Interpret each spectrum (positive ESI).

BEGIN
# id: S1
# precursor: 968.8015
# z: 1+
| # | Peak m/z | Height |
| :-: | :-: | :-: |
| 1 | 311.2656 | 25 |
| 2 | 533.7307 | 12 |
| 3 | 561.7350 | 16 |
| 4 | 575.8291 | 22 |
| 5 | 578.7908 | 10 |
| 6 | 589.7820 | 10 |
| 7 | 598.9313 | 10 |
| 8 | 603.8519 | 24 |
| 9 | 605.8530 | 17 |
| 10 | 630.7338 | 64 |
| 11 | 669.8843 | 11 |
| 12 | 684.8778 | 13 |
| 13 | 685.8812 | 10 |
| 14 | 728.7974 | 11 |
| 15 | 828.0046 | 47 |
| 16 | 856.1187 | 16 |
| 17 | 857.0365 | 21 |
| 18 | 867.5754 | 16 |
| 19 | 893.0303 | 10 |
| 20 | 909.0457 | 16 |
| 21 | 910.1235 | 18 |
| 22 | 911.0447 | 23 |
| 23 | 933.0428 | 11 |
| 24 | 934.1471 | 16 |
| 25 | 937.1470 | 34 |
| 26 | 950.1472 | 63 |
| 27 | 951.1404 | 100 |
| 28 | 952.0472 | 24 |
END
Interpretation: Best ion formula, uncertain: C57H111NO8P+. This scan alone may not settle the call. Some main peaks are unassigned, so the spectrum may be mixed. RT = 3907 s

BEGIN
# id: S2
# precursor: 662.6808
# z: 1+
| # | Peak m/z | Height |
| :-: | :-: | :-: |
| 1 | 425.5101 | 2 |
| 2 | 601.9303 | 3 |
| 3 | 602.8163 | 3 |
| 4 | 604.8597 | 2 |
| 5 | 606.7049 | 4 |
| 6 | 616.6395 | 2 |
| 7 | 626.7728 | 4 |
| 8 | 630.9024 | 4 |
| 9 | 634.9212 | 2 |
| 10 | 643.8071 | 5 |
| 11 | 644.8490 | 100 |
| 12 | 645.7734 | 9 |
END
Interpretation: Reads as inorganic or metal-containing ion. RT = 3891 s

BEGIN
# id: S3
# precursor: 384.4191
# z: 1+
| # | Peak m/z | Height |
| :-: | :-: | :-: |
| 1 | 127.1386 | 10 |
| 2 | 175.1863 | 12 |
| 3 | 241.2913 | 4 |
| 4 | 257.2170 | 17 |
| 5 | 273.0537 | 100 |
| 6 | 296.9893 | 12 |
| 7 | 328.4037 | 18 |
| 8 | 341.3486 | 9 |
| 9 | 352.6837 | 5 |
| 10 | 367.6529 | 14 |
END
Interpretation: Ion formula C25H54NO+; adduct and structure open. This scan alone may not settle the call. Some main peaks are unassigned, so the spectrum may be mixed. RT = 3896 s

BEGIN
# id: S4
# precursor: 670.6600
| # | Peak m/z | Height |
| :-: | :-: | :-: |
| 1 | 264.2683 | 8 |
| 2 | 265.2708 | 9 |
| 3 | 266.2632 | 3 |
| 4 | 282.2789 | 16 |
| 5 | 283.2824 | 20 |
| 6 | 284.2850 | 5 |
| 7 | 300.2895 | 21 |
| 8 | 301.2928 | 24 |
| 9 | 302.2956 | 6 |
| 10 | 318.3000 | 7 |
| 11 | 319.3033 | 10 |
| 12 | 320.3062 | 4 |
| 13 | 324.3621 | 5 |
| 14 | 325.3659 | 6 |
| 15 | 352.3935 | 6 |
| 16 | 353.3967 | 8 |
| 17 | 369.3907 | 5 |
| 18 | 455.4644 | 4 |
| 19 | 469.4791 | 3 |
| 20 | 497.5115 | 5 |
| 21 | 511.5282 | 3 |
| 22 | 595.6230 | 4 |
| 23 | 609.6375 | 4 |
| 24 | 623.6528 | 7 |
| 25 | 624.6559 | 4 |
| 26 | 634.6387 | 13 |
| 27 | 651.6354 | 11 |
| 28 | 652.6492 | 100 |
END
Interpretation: Neutral losses: H2O to 652.6492, 2 H2O to 634.6387. No formula scored well. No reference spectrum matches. RT = 3903 s

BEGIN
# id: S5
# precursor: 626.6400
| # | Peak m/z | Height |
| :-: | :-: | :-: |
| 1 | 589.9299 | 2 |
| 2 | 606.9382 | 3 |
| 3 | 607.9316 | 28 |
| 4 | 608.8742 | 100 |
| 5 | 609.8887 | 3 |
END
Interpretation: Reads as inorganic or metal-containing ion. RT = 3898 s

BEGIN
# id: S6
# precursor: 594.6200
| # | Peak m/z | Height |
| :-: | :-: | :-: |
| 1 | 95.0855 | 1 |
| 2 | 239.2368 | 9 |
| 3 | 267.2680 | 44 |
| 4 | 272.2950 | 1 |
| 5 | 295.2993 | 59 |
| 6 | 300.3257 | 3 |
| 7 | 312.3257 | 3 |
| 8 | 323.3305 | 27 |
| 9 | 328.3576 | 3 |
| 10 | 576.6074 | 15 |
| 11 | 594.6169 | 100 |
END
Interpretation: Candidate ion formulas, none certain: C39H80NO2+, score 0.90. The first would be C39H79NO2 as [M+H]+. If C39H80NO2+: peaks explained: 323.3305 C22H43O+, 295.2993 C20H39O+, 267.2680 C18H35O+. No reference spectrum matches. RT = 3899 s

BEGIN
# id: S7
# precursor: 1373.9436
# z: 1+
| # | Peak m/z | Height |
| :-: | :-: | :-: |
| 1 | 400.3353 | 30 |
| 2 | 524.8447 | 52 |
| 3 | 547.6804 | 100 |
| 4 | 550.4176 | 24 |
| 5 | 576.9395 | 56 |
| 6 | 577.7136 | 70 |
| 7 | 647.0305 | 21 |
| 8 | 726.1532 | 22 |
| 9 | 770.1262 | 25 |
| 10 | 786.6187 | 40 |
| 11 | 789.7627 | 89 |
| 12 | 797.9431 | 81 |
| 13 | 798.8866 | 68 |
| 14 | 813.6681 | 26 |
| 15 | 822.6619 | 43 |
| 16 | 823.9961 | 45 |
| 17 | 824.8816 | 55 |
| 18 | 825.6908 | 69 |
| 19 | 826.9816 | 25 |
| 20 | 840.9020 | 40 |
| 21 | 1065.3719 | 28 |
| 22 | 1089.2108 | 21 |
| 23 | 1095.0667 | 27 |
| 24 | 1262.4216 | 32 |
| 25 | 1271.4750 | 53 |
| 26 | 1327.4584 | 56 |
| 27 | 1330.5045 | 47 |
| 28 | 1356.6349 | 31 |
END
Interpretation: Best ion formula, uncertain: C75H139O17P2+. Another ion of the same compound would help confirm this. Some main peaks are unassigned, so the spectrum may be mixed. RT = 3893 s

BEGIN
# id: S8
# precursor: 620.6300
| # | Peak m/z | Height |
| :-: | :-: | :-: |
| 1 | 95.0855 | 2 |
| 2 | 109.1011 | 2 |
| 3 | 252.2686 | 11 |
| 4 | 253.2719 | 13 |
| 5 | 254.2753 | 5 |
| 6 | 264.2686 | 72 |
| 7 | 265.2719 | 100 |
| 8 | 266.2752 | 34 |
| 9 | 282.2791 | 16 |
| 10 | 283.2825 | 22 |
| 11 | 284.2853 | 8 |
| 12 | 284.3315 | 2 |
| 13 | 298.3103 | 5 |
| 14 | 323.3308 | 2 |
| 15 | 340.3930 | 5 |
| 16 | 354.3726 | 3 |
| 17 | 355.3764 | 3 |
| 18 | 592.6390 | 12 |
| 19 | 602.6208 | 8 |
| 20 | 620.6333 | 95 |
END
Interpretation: Reads as inorganic or metal-containing ion. This scan alone may not settle the call. RT = 3913 s

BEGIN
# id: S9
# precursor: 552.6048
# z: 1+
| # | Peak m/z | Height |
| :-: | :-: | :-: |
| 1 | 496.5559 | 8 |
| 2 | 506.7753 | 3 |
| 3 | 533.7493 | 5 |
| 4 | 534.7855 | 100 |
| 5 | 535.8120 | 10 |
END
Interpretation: Reads as inorganic or metal-containing ion. RT = 3893 s

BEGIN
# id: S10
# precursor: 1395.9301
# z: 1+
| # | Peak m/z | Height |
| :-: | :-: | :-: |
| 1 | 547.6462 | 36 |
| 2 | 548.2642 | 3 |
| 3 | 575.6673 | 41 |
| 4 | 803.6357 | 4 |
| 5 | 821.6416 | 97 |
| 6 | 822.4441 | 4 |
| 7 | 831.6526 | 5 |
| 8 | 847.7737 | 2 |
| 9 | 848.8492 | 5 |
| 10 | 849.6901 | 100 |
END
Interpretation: Best ion formula, uncertain: C75H138NaO17P2+. This scan alone may not settle the call. Some main peaks are unassigned, so the spectrum may be mixed. RT = 3896 s

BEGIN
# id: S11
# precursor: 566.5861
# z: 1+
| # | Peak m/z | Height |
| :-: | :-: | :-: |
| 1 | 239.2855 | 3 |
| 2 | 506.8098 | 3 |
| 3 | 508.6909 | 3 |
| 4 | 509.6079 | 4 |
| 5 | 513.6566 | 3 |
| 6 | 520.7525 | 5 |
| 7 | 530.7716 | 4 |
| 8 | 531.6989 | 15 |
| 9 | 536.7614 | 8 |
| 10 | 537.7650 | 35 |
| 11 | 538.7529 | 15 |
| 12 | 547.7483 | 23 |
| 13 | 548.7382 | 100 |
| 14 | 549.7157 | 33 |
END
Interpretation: Reads as inorganic or metal-containing ion. RT = 3904 s

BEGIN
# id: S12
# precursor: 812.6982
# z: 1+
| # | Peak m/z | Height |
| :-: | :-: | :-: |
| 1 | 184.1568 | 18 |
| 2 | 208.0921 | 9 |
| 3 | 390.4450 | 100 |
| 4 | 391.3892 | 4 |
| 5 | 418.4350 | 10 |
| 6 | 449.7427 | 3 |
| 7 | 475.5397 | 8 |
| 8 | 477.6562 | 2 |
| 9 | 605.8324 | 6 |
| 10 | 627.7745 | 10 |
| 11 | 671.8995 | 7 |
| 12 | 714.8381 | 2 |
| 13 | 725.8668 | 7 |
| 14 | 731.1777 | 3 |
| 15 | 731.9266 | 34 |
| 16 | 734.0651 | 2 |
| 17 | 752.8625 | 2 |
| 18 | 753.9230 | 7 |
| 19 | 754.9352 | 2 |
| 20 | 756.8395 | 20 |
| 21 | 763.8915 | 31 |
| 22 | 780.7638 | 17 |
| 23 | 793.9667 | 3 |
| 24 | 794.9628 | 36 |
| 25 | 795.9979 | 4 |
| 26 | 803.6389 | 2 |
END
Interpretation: Best ion formula, uncertain: C48H94NO8+. This scan alone may not settle the call. Some main peaks are unassigned, so the spectrum may be mixed. RT = 3911 s

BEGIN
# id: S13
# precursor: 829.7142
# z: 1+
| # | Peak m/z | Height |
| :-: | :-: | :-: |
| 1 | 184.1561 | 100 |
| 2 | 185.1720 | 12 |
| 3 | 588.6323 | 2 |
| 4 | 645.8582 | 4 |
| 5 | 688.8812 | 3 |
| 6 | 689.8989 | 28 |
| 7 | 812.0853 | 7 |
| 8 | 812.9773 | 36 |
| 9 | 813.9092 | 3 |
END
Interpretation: Tentatively the lipid SM 43:1;O2 (C48H97N2O6P, [M+H]+). RT = 3900 s

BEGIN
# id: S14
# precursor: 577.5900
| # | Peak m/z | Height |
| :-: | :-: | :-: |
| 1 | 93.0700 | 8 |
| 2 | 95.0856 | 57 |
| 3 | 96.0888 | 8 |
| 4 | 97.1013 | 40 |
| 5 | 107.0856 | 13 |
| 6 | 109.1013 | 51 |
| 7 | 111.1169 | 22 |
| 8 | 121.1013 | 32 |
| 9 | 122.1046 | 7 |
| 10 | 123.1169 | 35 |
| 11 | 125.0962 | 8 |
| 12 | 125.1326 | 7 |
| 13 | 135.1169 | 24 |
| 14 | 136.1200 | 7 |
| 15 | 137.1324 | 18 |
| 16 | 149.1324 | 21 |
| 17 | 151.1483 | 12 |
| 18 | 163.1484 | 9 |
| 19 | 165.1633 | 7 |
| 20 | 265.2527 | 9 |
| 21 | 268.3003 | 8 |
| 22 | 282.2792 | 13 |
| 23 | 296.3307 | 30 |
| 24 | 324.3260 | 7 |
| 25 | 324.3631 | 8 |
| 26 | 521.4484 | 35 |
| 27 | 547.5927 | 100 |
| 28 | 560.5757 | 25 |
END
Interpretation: Likely formula C39H76O2 ([M+H]+, ion C39H77O2+). RT = 3891 s

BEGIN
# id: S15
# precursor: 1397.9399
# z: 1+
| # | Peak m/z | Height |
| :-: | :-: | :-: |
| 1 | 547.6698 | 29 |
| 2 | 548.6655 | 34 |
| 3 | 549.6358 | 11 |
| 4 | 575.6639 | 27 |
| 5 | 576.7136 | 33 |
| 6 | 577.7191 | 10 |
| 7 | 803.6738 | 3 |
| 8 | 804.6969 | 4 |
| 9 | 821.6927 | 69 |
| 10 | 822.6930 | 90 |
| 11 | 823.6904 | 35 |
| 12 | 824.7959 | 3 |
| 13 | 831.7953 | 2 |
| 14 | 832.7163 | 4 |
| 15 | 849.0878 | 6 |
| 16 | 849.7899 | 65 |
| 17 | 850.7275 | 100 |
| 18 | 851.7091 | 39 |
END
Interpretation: Best ion formula, uncertain: C75H138NaO17P2+. The selected precursor is its M+2 isotope peak. RT = 3904 s

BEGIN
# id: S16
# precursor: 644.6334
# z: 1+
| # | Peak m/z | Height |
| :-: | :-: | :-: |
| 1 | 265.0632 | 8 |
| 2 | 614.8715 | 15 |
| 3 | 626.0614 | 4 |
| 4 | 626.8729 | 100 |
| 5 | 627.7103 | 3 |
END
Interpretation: Ion formula C43H82NO2+; adduct and structure open. This scan alone may not settle the call. Some main peaks are unassigned, so the spectrum may be mixed. RT = 3906 s

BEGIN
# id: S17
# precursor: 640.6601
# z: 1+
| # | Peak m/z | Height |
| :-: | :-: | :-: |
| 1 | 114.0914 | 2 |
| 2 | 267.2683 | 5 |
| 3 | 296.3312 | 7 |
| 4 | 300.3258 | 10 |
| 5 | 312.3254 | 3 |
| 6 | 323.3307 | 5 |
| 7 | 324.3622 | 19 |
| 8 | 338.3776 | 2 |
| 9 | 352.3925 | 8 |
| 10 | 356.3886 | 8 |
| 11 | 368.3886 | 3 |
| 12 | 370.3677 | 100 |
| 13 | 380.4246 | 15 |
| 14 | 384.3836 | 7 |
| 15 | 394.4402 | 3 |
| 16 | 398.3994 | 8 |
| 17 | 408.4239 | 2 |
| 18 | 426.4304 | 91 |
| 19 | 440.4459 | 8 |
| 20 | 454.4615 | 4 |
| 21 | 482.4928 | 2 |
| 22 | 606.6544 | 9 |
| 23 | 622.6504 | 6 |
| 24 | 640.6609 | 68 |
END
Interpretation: Fragments: 426.4304 C27H56NO2+, 370.3677 C23H48NO2+, 324.3622 C22H46N+. Best ion formula, uncertain: C41H86NO3+. RT = 3912 s

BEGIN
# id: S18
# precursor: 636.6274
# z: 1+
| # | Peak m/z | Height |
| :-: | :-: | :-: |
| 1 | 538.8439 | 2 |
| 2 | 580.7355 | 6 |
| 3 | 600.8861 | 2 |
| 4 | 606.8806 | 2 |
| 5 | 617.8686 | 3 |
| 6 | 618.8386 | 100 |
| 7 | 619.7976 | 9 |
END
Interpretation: Best ion formula, uncertain: C41H82NO3+. This scan alone may not settle the call. RT = 3909 s

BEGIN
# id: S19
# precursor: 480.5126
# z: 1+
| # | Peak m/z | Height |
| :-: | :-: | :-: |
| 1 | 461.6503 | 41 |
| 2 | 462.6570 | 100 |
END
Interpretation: Best ion formula, uncertain: C32H66NO+. This scan alone may not settle the call. RT = 3894 s

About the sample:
Species: Homo sapiens
Mass spectrometer: LTQ Orbitrap Velos
This injection: method: lipidomics LC-MS/MS positive mode, HSS T3 column, LTQ Orbitrap Velos; time: 36 h; material: primary human airway epithelial cells; treatment: mock infection
Project: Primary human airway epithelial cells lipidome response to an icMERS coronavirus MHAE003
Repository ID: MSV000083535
